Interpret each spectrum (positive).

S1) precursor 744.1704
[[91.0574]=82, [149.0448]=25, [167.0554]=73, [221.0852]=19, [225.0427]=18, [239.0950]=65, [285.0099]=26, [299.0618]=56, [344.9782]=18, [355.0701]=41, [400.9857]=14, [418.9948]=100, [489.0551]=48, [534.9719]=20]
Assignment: Reads as siloxane background ion. Estimated probability 0.95. tR 12.1 min.

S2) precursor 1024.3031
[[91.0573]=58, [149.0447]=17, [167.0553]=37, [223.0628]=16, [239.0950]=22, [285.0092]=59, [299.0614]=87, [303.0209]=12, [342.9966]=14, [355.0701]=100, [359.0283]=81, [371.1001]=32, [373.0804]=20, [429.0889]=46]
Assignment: Reads as siloxane background ion. Estimated probability 0.95. tR 12.4 min.

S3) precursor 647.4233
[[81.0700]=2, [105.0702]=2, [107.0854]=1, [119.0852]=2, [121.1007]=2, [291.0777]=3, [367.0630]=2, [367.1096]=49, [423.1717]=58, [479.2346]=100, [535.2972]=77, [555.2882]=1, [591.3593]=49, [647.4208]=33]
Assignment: Precursor loses C4H8 to 591.3593. Candidate ion formulas, none certain: C31H59N4O10+ (score 0.13, explains 90%). tR 11.8 min.

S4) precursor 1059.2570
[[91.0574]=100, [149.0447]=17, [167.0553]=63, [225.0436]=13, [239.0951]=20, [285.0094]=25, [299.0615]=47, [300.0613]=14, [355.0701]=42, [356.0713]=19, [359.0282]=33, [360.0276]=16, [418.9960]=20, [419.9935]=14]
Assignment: Reads as siloxane background ion. Estimated probability 0.95. tR 12.9 min.

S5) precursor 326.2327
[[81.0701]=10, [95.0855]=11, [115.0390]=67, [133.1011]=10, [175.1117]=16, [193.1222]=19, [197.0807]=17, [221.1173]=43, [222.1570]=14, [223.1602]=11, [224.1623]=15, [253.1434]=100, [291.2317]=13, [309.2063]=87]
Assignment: Best ion formula, uncertain: C18H32NO4+. Estimated probability 0.82. tR 10.3 min.
Fragment ions: 81.0701 C6H9+; 95.0855 C7H11+; 115.0390 C5H7O3+; 133.1011 C10H13+; 175.1117 C12H15O+; 193.1222 C12H17O2+; 197.0807 C10H13O4+; 253.1434 C14H21O4+ (C4H11N lost); 309.2063 C18H29O4+ (NH3 lost)

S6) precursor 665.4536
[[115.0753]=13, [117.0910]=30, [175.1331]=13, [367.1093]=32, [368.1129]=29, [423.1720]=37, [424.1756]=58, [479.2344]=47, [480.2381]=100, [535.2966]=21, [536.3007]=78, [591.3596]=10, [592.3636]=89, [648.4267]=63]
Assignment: Precursor loses NH3 to 648.4267. Fragments with one fitting formula: 117.0910 C6H13O2+, 115.0753 C6H11O2+. Candidate ion formulas, none certain: C40H61N2O6+ (score 0.28, explains 67%). tR 11.8 min.

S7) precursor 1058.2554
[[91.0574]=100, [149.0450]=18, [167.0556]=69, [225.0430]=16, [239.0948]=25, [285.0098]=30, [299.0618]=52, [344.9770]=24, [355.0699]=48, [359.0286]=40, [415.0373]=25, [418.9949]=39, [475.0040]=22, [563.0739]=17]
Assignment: Reads as siloxane background ion. Estimated probability 0.95. tR 12.7 min.

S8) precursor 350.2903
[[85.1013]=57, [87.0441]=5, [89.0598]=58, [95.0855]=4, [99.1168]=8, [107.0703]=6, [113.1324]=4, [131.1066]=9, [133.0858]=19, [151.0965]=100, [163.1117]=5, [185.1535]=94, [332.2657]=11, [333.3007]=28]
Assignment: Best ion formula, uncertain: C18H40NO5+. Estimated probability 0.66. tR 10.8 min.
Fragment ions: 85.1013 C6H13+; 87.0441 C4H7O2+; 95.0855 C7H11+; 99.1168 C7H15+; 107.0703 C4H11O3+; 113.1324 C8H17+; 131.1066 C7H15O2+; 151.0965 C6H15O4+; 163.1117 C11H15O+; 185.1535 C11H21O2+

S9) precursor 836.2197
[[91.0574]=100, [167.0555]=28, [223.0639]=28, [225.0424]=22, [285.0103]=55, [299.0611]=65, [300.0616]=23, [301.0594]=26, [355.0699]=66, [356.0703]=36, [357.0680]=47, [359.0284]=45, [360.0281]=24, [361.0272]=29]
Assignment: Reads as siloxane background ion. Estimated probability 0.95. tR 12.7 min.

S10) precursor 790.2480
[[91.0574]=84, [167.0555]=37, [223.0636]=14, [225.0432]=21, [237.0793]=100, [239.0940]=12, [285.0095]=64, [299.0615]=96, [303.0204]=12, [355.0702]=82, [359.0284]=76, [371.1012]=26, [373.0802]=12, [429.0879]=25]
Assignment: Reads as siloxane background ion. Estimated probability 0.95. tR 11.3 min.

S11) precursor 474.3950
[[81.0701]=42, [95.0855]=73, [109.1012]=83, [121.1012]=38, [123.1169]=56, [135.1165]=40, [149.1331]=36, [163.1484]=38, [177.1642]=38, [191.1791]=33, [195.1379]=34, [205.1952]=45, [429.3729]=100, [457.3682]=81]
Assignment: Ion C30H52NO3+, likely [M+NH4]+ of C30H48O3; structure open. Estimated probability 0.82. tR 11.7 min.
Fragment ions: 81.0701 C6H9+; 95.0855 C7H11+; 109.1012 C8H13+; 123.1169 C9H15+; 135.1165 C10H15+; 149.1331 C11H17+; 163.1484 C12H19+; 177.1642 C13H21+; 191.1791 C14H23+; 195.1379 C12H19O2+; 205.1952 C15H25+; 429.3729 C29H49O2+ (CH3NO lost); 457.3682 C30H49O3+ (NH3 lost)

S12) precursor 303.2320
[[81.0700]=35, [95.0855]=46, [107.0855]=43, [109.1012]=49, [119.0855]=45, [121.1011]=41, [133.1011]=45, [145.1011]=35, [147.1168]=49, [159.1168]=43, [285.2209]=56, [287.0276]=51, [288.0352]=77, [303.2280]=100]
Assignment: Composition C20H31O2+; not identified further. Estimated probability 1.00. tR 10.6 min.
Fragment ions: 81.0700 C6H9+; 95.0855 C7H11+; 107.0855 C8H11+; 109.1012 C8H13+; 119.0855 C9H11+; 133.1011 C10H13+; 145.1011 C11H13+; 147.1168 C11H15+; 159.1168 C12H15+; 285.2209 C20H29O+ (H2O lost)
Possible structures for C20H30O2 [M+H]+ (probability): Mibolerone, CC1CC2=CC(=O)CCC2C2CCC3(C)C(CCC3(C)O)C12: 0.12; something else: 0.88

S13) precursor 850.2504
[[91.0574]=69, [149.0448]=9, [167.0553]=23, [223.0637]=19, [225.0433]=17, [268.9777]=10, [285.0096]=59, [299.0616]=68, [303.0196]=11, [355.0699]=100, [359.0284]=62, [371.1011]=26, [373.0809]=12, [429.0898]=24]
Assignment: Reads as siloxane background ion. Estimated probability 0.95. tR 11.2 min.

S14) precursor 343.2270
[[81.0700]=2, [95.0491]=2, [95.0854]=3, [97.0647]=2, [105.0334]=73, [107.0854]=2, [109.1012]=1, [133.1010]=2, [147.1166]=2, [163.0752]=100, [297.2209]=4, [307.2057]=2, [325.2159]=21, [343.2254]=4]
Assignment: Composition C22H31O3+; not identified further. A better scan would help confirm this. Estimated probability 0.97. tR 10.5 min.
Fragment ions: 105.0334 C7H5O+; 163.0752 C10H11O2+; 325.2159 C22H29O2+ (H2O lost); 343.2254 C22H31O3+ (precursor)

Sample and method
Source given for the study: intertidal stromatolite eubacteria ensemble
Acquired on: Q Exactive
Preparation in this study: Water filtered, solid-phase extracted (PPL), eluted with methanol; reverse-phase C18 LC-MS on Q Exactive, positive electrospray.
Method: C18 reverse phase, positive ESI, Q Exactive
Setting: stromatolite barrage pool
Site: S4
Extract: methanol (100%)
Material: pool water (dissolved organic matter)
Title: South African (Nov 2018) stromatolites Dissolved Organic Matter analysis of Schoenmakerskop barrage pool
